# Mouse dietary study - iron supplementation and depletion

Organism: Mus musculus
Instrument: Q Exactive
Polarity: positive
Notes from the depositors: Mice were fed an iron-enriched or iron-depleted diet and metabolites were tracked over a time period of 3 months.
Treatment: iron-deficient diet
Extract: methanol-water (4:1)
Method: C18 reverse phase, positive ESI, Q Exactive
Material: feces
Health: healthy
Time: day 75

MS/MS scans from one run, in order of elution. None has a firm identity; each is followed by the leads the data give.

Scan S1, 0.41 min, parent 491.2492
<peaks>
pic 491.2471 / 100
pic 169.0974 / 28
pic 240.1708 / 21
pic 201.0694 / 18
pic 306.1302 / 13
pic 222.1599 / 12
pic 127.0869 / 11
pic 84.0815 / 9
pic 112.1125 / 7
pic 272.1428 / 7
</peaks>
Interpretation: Low-mass fragments fit 127.0869 C6H11N2O+, 112.1125 C7H14N+, 84.0815 C5H10N+. Commonly read as 84.0815 (lysine or pipecolate immonium), though other structures fit.

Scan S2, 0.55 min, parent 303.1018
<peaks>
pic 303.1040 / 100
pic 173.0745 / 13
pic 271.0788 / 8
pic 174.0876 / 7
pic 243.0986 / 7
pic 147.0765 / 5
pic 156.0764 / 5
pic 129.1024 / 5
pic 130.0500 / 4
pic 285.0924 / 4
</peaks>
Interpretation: Mass differences fit H2O to 285.0924. Low-mass fragments fit 147.0765 C5H11N2O3+, 130.0500 C5H8NO3+.

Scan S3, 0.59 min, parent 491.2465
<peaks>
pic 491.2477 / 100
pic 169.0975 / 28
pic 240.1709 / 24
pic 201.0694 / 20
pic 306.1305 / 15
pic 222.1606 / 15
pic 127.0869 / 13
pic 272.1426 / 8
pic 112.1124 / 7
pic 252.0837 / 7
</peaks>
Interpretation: Low-mass fragments fit 127.0869 C6H11N2O+, 112.1124 C7H14N+.

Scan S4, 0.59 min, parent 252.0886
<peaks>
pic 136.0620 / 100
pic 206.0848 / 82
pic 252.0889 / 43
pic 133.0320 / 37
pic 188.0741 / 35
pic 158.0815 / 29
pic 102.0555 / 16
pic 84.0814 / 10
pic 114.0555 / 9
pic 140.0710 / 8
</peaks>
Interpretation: Low-mass fragments fit 140.0710 C7H10NO2+, 114.0555 C5H8NO2+, 102.0555 C4H8NO2+, 84.0814 C5H10N+.

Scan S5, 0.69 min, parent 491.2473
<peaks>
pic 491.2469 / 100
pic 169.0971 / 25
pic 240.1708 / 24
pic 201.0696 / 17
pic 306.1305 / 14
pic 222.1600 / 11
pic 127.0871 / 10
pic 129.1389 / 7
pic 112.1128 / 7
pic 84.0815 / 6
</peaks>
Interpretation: Low-mass fragments fit 129.1389 C7H17N2+, 127.0871 C6H11N2O+, 112.1128 C7H14N+, 84.0815 C5H10N+. Commonly read as 84.0815 (lysine or pipecolate immonium), though other structures fit.

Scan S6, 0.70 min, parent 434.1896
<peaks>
pic 434.1891 / 100 "C17H32N5O4S2+ (precursor)"
pic 169.0973 / 23 "C8H13N2O2+"
pic 201.0694 / 13
pic 127.0870 / 11 "C6H11N2O+"
pic 323.1565 / 11 "C12H27N4O2S2+"
pic 416.1753 / 6
pic 306.1306 / 5 "C12H24N3O2S2+"
pic 392.1800 / 5 "C15H30N5O3S2+ loss of C2H2O"
pic 272.1432 / 4 "C12H22N3O2S+"
pic 257.1980 / 4 "C12H25N4O2+"
</peaks>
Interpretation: Likely formula C17H31N5O4S2 ([M+H]+, ion C17H32N5O4S2+). Likely class: Carboxylic acids and derivatives. (p = 0.84)

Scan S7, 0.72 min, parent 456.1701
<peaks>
pic 456.1711 / 100 "C17H31N5NaO4S2+ (precursor)"
pic 390.2118 / 15 "C17H29N5NaO4+ loss of H2S2"
pic 279.1793 / 13 "C12H24N4NaO2+"
pic 345.1407 / 3
pic 438.1593 / 3
pic 372.2020 / 2
pic 303.1800 / 2 "C14H24N4NaO2+"
pic 310.0175 / 2
pic 313.1661 / 1
pic 261.1689 / 1 "C12H22N4NaO+"
</peaks>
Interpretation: Likely formula C17H31N5O4S2 ([M+Na]+, ion C17H31N5NaO4S2+). Another ion of the same compound would help confirm this. (p = 0.77)

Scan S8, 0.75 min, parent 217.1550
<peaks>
pic 217.1548 / 100 "C10H21N2O3+ (precursor)"
pic 118.0866 / 94 "C5H12NO2+ loss of C5H9NO"
pic 171.1495 / 49 "C9H19N2O+ loss of CH2O2"
pic 84.0812 / 9 "C5H10N+"
pic 100.0761 / 9 "C5H10NO+"
pic 86.0972 / 7 "C5H12N+"
pic 116.0711 / 6 "C5H10NO2+"
pic 80.9484 / 6
pic 199.1449 / 5 "C10H19N2O2+ loss of H2O"
pic 154.1231 / 4 "C9H16NO+ loss of CH5NO2"
</peaks>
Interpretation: Likely formula C10H20N2O3 ([M+H]+, ion C10H21N2O3+). Likely class: Carboxylic acids and derivatives. This scan alone may not settle the call. (p = 0.92)
